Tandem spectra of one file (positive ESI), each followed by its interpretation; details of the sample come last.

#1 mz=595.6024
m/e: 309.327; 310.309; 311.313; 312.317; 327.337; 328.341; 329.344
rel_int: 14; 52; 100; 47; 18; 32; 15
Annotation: Tentative composition C38H77N2O2+. The selected precursor is its M+2 isotope peak. Eluted at 3772 s.

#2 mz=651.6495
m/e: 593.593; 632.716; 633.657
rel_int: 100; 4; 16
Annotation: Reads as inorganic or metal-containing ion. Eluted at 3767 s.

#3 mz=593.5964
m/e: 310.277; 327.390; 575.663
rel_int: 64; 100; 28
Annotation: Tentative composition C38H77N2O2+. This scan alone may not settle the call. Some main peaks are unassigned, so the spectrum may be mixed. Eluted at 3766 s.

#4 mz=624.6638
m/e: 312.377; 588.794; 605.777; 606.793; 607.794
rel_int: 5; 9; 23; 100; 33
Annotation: Tentative composition C41H86NO2+. This scan alone may not settle the call. Eluted at 3776 s.

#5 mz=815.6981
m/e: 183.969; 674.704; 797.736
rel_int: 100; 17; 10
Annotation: Tentative composition C47H96N2O6P+. Some main peaks are unassigned, so the spectrum may be mixed. Eluted at 3772 s.

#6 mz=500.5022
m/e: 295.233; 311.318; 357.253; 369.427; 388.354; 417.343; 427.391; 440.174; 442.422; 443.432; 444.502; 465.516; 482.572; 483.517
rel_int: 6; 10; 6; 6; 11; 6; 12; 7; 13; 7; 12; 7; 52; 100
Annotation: Tentative composition C31H66NO3+. This scan alone may not settle the call. Eluted at 3765 s.

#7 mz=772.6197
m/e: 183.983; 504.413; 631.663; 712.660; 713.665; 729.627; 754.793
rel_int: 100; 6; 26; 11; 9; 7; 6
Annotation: Tentative composition C44H87NO7P+. This scan alone may not settle the call. Some main peaks are unassigned, so the spectrum may be mixed. Eluted at 3787 s.

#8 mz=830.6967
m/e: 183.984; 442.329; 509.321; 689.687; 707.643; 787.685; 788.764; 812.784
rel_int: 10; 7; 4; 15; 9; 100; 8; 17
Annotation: Tentatively the lipid PC O-40:1 (C48H96NO7P, [M+H]+). This scan alone may not settle the call. Eluted at 3769 s.
Peaks: 442.329 = C21H49NO6P+

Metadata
Organism or sample type: Homo sapiens
MS platform: LTQ Orbitrap Velos
Study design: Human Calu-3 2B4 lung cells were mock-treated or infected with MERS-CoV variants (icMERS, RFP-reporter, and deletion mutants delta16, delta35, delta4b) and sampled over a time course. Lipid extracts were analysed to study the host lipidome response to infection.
Sample metadata: time: 12 hours; material: Calu-3 2B4 cells; treatment: mock infection; method: lipidomics, positive mode
Data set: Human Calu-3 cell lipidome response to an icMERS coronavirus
